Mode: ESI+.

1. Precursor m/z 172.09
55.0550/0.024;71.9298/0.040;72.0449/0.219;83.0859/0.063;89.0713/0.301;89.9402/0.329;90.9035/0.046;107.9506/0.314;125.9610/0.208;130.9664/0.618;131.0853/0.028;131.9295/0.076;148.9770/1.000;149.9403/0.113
Low-mass fragments fit 83.0859 C6H11+. It comes off at 3.5 min.

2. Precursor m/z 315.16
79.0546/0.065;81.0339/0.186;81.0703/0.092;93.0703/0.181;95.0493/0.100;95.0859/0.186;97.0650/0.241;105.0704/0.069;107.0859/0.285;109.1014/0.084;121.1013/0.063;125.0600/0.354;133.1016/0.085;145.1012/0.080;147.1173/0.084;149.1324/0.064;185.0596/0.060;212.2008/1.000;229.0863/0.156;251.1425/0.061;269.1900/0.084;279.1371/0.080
Low-mass fragments fit 149.1324 C11H17+, 147.1173 C11H15+, 145.1012 C11H13+, 133.1016 C10H13+, 125.0600 C7H9O2+, 109.1014 C8H13+, 107.0859 C8H11+, 105.0704 C8H9+, 97.0650 C6H9O+, 95.0859 C7H11+, 95.0493 C6H7O+, 93.0703 C7H9+, 81.0703 C6H9+, 81.0339 C5H5O+, 79.0546 C6H7+. It comes off at 3.5 min.

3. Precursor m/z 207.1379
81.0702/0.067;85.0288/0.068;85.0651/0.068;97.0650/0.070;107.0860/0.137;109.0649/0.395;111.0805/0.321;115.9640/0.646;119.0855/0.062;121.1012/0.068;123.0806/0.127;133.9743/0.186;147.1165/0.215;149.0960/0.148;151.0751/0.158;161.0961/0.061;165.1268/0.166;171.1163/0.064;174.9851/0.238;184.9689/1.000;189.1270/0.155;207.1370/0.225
Low-mass fragments fit 161.0961 C11H13O+, 149.0960 C10H13O+, 123.0806 C8H11O+, 119.0855 C9H11+, 111.0805 C7H11O+, 109.0649 C7H9O+, 107.0860 C8H11+, 97.0650 C6H9O+, 85.0651 C5H9O+, 85.0288 C4H5O2+, 81.0702 C6H9+. It comes off at 3.5 min.

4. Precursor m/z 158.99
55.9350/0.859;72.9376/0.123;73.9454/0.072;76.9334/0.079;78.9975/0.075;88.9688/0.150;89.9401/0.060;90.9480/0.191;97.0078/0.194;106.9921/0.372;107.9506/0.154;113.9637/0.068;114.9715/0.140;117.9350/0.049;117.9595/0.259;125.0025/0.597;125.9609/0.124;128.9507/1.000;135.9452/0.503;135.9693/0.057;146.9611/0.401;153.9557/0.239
Reads as inorganic or metal-containing ion. Estimated probability 0.80. It comes off at 3.6 min.

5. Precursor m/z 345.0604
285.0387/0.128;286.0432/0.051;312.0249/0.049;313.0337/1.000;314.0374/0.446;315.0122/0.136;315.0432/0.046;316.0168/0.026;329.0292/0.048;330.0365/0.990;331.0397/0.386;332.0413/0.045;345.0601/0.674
No annotation. It comes off at 3.6 min.

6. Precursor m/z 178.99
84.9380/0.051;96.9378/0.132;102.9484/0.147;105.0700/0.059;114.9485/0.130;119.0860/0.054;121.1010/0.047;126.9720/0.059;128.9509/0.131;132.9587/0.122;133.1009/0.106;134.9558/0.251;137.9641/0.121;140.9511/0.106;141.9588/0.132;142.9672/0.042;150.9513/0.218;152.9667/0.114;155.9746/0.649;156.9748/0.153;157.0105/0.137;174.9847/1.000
Reads as inorganic or metal-containing ion. Estimated probability 0.80. It comes off at 3.6 min.

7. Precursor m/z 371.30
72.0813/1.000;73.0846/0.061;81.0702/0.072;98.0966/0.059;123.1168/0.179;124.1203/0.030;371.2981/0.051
Best ion formula, uncertain: C21H40NO4+. What was isolated is the M+1 isotope of that ion. Estimated probability 0.53. It comes off at 3.7 min.

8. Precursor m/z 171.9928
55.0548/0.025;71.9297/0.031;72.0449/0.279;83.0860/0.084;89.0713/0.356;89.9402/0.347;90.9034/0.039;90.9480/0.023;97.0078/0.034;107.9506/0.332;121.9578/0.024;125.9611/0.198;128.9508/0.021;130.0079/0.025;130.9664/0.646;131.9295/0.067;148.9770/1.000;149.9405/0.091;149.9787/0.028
Reads as inorganic or metal-containing ion. Estimated probability 0.80. It comes off at 3.7 min.

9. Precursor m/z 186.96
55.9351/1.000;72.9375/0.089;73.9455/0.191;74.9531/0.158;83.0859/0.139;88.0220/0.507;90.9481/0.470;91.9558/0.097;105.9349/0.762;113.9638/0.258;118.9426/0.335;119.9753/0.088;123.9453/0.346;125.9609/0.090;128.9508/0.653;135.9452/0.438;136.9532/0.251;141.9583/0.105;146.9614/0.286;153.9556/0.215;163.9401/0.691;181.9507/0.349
Reads as inorganic or metal-containing ion. Estimated probability 0.80. It comes off at 3.7 min.

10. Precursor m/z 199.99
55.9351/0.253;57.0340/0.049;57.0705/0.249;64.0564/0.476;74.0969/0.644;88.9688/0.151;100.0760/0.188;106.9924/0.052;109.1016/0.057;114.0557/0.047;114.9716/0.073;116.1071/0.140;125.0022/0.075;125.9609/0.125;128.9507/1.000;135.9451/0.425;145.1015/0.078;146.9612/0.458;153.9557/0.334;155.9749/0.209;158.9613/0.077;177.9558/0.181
Reads as iron adduct ion (FeC4H13O3Cl+). Estimated probability 0.94. It comes off at 3.7 min.

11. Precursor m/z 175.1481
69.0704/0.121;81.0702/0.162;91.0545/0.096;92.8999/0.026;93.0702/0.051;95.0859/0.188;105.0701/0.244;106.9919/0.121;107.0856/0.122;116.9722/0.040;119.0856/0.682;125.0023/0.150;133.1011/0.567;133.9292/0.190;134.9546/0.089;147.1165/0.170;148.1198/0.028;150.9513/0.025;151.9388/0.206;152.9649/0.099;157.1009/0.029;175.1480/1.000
Low-mass fragments fit 133.1011 C10H13+, 119.0856 C9H11+, 107.0856 C8H11+, 105.0701 C8H9+, 95.0859 C7H11+, 93.0702 C7H9+, 91.0545 C7H7+, 81.0702 C6H9+, 69.0704 C5H9+. It comes off at 3.7 min.

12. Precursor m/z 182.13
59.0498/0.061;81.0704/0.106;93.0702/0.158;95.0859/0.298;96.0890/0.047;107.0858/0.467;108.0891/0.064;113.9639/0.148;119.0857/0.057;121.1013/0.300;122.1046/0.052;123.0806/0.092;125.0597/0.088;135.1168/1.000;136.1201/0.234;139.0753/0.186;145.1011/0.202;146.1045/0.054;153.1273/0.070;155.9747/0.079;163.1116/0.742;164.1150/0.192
Low-mass fragments fit 153.1273 C10H17O+, 135.1168 C10H15+, 125.0597 C7H9O2+, 123.0806 C8H11O+, 107.0858 C8H11+, 95.0859 C7H11+, 93.0702 C7H9+, 81.0704 C6H9+. It comes off at 3.7 min.

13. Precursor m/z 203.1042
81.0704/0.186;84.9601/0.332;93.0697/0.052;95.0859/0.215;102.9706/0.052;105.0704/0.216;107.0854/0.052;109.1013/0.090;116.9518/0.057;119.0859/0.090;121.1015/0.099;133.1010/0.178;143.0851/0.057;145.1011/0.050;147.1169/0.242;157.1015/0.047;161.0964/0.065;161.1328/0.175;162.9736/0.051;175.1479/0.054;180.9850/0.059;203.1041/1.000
Low-mass fragments fit 147.1169 C11H15+, 133.1010 C10H13+, 119.0859 C9H11+, 109.1013 C8H13+, 107.0854 C8H11+, 105.0704 C8H9+, 95.0859 C7H11+, 93.0697 C7H9+, 81.0704 C6H9+. It comes off at 3.7 min.

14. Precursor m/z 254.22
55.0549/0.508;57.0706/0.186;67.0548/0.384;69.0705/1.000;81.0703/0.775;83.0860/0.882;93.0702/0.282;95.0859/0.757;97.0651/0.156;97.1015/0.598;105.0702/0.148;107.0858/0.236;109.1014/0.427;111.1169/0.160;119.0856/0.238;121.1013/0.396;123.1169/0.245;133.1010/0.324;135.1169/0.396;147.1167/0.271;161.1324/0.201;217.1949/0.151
No annotation. It comes off at 3.7 min.

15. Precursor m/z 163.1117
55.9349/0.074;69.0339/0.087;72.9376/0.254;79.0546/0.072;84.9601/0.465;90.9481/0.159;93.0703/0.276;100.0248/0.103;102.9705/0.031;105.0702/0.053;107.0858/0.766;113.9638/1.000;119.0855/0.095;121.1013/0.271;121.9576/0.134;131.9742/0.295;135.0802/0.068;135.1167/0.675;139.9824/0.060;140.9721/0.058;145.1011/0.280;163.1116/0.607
Low-mass fragments fit 145.1011 C11H13+, 135.1167 C10H15+, 135.0802 C9H11O+, 119.0855 C9H11+, 107.0858 C8H11+, 105.0702 C8H9+, 93.0703 C7H9+, 79.0546 C6H7+, 69.0339 C4H5O+. It comes off at 3.7 min.

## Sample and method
Sample origin: Euphorbiaceae
Mass spectrometer: Q-Exactive Plus
Preparation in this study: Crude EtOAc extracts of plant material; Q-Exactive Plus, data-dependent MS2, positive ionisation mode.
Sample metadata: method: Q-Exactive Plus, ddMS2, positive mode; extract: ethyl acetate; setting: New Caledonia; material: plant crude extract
Study: New Caledonian Euphorbiaceae part1
